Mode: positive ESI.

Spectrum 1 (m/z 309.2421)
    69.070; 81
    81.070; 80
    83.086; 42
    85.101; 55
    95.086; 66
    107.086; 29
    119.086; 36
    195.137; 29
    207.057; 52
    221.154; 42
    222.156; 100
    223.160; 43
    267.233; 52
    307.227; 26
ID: The ion is C19H33O3+. Estimated probability 0.98. RT = 30.2 min.
Peak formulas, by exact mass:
267.233 C17H31O2+ (loss of C2H2O)
221.154 C14H21O2+ (loss of C5H12O)
119.086 C9H11+
107.086 C8H11+
95.086 C7H11+
85.101 C6H13+
83.086 C6H11+
81.070 C6H9+
69.070 C5H9+

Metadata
Organism: Pseudomonas aurantiaca
Acquired on: maXis
Preparation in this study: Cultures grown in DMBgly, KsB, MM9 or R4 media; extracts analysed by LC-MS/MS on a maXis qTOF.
Medium: KsB
Strain: PB-St2
Study: Dataset Creation from GNPS Molcular Networking - Pseudomonas, streptomycetes, and Nocardia spp.
MassIVE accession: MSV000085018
